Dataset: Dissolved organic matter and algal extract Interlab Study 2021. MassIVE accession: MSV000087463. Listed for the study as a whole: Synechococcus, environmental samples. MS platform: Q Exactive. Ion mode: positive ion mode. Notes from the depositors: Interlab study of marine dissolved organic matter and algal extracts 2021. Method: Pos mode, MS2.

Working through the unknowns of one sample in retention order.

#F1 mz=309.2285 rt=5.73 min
57.0347 = 7 (C3H5O+)
59.0504 = 100 (C3H7O+)
81.0709 = 5 (C6H9+)
83.0502 = 4
93.0710 = 5 (C7H9+)
105.0710 = 4
107.0864 = 5 (C8H11+)
109.0658 = 5 (C7H9O+)
117.0919 = 15 (C6H13O2+)
119.0866 = 5 (C9H11+)
121.1019 = 4
123.0813 = 4
133.1019 = 5
135.0811 = 5
145.1021 = 4 (C11H13+)
147.0811 = 4
157.1021 = 4
159.1175 = 4
161.0971 = 6 (C11H13O+)
175.0766 = 4
175.1124 = 5
185.0965 = 4
189.0919 = 6
203.1077 = 9
217.1232 = 6
231.1018 = 6
236.1291 = 7
245.1180 = 8
249.0339 = 12
249.1109 = 4
250.1088 = 4
263.1307 = 7
264.1264 = 7
291.1290 = 9
292.1219 = 6
292.1581 = 4
Result: C15H33O6+; most likely C15H32O6 as [M+H]+. No structure assigned. Class: Organooxygen compounds. Estimated probability 0.87.
Chance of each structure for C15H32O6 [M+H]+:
- PPG (5), CC(O)COC(C)COC(C)COC(C)COC(C)CO: 24%
- none of these: 76%

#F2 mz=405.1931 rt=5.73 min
81.0710 = 61 (C6H9+)
83.0503 = 72 (C5H7O+)
93.0709 = 62 (C7H9+)
95.0503 = 67 (C6H7O+)
97.0657 = 52 (C6H9O+)
105.0708 = 51 (C8H9+)
107.0864 = 60 (C8H11+)
109.0658 = 59 (C7H9O+)
111.0815 = 48 (C7H11O+)
119.0865 = 60 (C9H11+)
121.0656 = 53 (C8H9O+)
121.1021 = 47
123.0813 = 65
135.0812 = 68
147.0811 = 51 (C10H11O+)
149.0606 = 53 (C9H9O2+)
157.1021 = 48 (C12H13+)
159.0814 = 54 (C11H11O+)
169.1019 = 48 (C13H13+)
171.1181 = 47 (C13H15+)
201.0923 = 45 (C13H13O2+)
239.1084 = 51 (C16H15O2+)
253.1230 = 58 (C17H17O2+)
255.1394 = 57 (C17H19O2+)
267.1033 = 46
281.1185 = 61
285.1509 = 48 (C18H21O3+)
299.1292 = 66 (C18H19O4+)
313.1453 = 65 (C19H21O4+)
323.1285 = 45 (C20H19O4+)
327.1247 = 58 (C19H19O5+)
341.1396 = 75 (C20H21O5+)
345.1350 = 49 (C19H21O6+)
359.1507 = 91 (C20H23O6+)
387.1412 = 100
387.1862 = 60
Result: C22H29O7+; most likely C22H28O7 as [M+H]+. No structure assigned. Estimated probability 0.96.

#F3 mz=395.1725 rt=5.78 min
69.0347 = 28 (C4H5O+)
81.0710 = 35 (C6H9+)
83.0503 = 40 (C5H7O+)
93.0709 = 37 (C7H9+)
95.0501 = 28 (C6H7O+)
96.0819 = 100
97.0658 = 28 (C6H9O+)
99.0450 = 32 (C5H7O2+)
107.0865 = 32 (C8H11+)
119.0864 = 32 (C9H11+)
123.0811 = 31
133.1017 = 29
135.0811 = 36
161.0967 = 29 (C11H13O+)
173.0975 = 38 (C12H13O+)
175.0761 = 29 (C11H11O2+)
177.0921 = 31 (C11H13O2+)
187.1121 = 29 (C13H15O+)
189.0916 = 30 (C12H13O2+)
199.1121 = 32 (C14H15O+)
215.1076 = 44 (C14H15O2+)
229.1233 = 33 (C15H17O2+)
243.1028 = 38 (C15H15O3+)
243.1388 = 30 (C16H19O2+)
257.1184 = 29 (C16H17O3+)
271.1328 = 34
299.1294 = 28 (C18H19O4+)
313.1442 = 37 (C19H21O4+)
317.1410 = 34 (C18H21O5+)
331.1195 = 27 (C18H19O6+)
331.1568 = 43 (C19H23O5+)
335.1511 = 27 (C18H23O6+)
349.1672 = 30 (C19H25O6+)
359.1508 = 58 (C20H23O6+)
377.1641 = 65 (C20H25O7+)
395.1758 = 48 (C20H27O8+ (precursor))
Result: Ion formula probably C20H27O8+. Estimated probability 0.80.
